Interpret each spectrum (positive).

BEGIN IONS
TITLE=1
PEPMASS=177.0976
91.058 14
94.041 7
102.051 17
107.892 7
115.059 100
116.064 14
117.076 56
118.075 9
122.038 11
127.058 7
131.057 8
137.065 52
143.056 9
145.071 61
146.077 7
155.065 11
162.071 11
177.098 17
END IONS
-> Precursor loses CH4O to 145.071, C2H4O2 to 117.076. Elutes at 7.1 min.

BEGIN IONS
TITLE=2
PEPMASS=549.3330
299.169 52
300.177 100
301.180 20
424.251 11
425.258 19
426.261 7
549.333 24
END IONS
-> Best ion formula, uncertain: C32H43N4O4+. What was isolated is the M+2 isotope of that ion. Estimated probability 0.65. Elutes at 6.1 min.

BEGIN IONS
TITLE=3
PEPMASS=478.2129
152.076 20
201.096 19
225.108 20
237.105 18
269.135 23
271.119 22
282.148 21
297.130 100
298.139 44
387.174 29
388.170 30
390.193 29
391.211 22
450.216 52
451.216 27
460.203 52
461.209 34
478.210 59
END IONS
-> Precursor loses H2O to 460.203, CO to 450.216. Elutes at 7.4 min.

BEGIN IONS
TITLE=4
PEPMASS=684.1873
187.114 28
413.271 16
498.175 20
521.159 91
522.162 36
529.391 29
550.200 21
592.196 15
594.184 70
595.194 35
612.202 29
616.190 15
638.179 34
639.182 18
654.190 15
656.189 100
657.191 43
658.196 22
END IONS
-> Precursor loses CO to 656.189, CH2O2 to 638.179. Elutes at 7.8 min.

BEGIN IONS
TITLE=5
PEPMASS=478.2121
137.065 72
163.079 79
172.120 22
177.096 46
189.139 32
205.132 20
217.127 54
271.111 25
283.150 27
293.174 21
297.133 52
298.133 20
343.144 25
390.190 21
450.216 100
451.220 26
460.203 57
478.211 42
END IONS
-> Precursor loses H2O to 460.203, CO to 450.216. Elutes at 7.6 min.

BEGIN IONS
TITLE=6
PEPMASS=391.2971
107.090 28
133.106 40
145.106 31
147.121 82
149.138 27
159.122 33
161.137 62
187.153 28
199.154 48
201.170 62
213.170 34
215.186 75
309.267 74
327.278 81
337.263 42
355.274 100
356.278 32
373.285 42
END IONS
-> Precursor loses H2O to 373.285, 2 H2O to 355.274, 3 H2O to 337.263. Elutes at 7.5 min.

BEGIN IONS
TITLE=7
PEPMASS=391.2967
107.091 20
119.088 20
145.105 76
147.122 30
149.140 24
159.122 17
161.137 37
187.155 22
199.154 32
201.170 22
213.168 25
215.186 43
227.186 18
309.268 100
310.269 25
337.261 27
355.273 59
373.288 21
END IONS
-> Precursor loses H2O to 373.288, 2 H2O to 355.273. By mass alone: 149.140 C5H17N4O+. Elutes at 7.8 min.

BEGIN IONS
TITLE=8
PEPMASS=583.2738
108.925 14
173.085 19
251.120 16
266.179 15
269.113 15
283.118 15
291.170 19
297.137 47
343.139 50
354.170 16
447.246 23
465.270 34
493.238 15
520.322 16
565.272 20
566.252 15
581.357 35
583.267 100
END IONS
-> Precursor loses NH3 to 566.252. Elutes at 7.6 min.

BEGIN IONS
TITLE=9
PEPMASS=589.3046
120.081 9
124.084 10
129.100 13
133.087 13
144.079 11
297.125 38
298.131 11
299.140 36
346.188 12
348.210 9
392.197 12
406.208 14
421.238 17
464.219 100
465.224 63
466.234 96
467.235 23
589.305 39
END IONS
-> C33H41N4O6+; most likely C33H40N4O6 as [M+H]+. No structure assigned. Class: Tetrapyrroles and derivatives. This scan alone may not settle the call. Estimated probability 0.72. Elutes at 6.1 min.
Fragment ions: m/z 465.224 C28H33O6+ (C5H8N4 lost) | m/z 589.305 C33H41N4O6+ precursor
Structure candidates for C33H40N4O6 [M+H]+, most likely first: CCC1=C(C)C(C=c2[nH]c(=Cc3[nH]c(CC4NC(=O)C(C)=C4CC)c(C)c3CCC(=O)O)c(CCC(=O)O)c2C)=NC1=O 0.30 | other 0.70

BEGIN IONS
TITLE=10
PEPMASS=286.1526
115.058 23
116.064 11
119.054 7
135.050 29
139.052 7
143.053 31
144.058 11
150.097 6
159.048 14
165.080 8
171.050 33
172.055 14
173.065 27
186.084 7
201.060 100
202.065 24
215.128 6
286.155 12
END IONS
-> Best ion formula, uncertain: C16H20N3O2+. Much of the strong signal is not assigned to this ion. Elutes at 7.6 min.

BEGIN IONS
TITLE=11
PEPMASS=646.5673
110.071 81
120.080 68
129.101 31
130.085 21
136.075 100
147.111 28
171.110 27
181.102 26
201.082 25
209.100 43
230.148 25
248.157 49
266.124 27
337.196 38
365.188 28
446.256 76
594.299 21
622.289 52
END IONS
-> By mass alone: 147.111 C6H15N2O2+. Elutes at 5.5 min.

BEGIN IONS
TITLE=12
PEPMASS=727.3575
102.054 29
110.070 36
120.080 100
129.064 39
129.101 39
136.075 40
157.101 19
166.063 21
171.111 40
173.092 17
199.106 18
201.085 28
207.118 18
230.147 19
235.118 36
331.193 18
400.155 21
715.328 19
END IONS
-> By mass alone: 102.054 C4H8NO2+. Elutes at 6.0 min.

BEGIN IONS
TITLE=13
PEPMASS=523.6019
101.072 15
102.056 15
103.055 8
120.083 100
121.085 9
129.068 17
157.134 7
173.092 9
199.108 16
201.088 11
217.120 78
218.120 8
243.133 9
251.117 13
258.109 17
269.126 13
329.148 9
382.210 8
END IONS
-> By mass alone: 102.056 C4H8NO2+, 101.072 C4H9N2O+. Elutes at 5.8 min.

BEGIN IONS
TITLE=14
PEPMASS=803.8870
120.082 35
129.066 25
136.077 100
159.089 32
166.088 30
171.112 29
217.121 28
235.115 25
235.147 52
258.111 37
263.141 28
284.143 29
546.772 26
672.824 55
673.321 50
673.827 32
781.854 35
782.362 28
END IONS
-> No annotation. Elutes at 5.8 min.

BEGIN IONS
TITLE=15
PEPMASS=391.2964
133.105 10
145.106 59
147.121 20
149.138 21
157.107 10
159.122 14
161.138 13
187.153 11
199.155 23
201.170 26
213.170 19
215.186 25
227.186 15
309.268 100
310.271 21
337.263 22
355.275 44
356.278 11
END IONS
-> Precursor loses 2 H2O to 355.275, 3 H2O to 337.263. Elutes at 7.8 min.

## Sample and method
Sample origin: Homo sapiens
MS platform: maXis
Study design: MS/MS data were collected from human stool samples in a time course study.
Material: stool
Method: maXis instrument, MS/MS
Data set: Human Stool Study from Human Stool
